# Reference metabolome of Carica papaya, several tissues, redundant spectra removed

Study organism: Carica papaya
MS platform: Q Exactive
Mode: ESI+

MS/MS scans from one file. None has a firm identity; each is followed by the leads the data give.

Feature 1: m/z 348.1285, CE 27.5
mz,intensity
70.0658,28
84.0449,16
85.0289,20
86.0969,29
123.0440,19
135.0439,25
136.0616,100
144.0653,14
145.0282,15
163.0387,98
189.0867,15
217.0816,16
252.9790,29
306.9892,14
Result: Low-mass fragments fit 144.0653 C6H10NO3+, 86.0969 C5H12N+, 85.0289 C4H5O2+, 84.0449 C4H6NO+, 70.0658 C4H8N+. Commonly read as 86.0969 (leucine or isoleucine immonium), 84.0449 (glutamate or glutamine fragment), 70.0658 (proline immonium), though other structures fit.

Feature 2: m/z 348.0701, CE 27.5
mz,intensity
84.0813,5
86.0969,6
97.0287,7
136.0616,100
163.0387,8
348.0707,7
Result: [M+H]+ of C10H14N5O7P, probably adenosine 5'-monophosphate, Nc1ncnc2c1ncn2C1OC(COP(=O)(O)O)C(O)C1O. Likely class: Purine nucleotides. Confidence 0.77.
Possible structures for C10H14N5O7P [M+H]+ (probability): adenosine 5'-monophosphate, Nc1ncnc2c1ncn2C1OC(COP(=O)(O)O)C(O)C1O (77%); 2'-Adenylic acid, Nc1ncnc2c1ncn2C1OC(CO)C(O)C1OP(=O)(O)O (5%); 3'-AMP, Nc1ncnc2c1ncn2C1OC(CO)C(OP(=O)(O)O)C1O (4%); 7-(5-O-phosphono-ribofuranosyl)-7H-purin-2-amine, N=c1nc2ncn(C3OC(COP(=O)(O)O)C(O)C3O)c2c[nH]1 (3%); not listed (11%)
Peak assignments: 348.0707 precursor; 97.0287 C5H5O2+; 86.0969 C5H12N+; 84.0813 C5H10N+

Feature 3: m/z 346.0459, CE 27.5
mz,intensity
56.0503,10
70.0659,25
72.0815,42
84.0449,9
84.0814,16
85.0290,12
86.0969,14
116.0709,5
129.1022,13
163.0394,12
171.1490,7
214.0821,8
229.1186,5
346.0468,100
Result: Low-mass fragments fit 116.0709 C5H10NO2+, 86.0969 C5H12N+, 85.0290 C4H5O2+, 84.0814 C5H10N+, 84.0449 C4H6NO+, 72.0815 C4H10N+, 70.0659 C4H8N+, 56.0503 C3H6N+. Commonly read as 86.0969 (leucine or isoleucine immonium), 84.0814 (lysine or pipecolate immonium), 84.0449 (glutamate or glutamine fragment), though other structures fit.
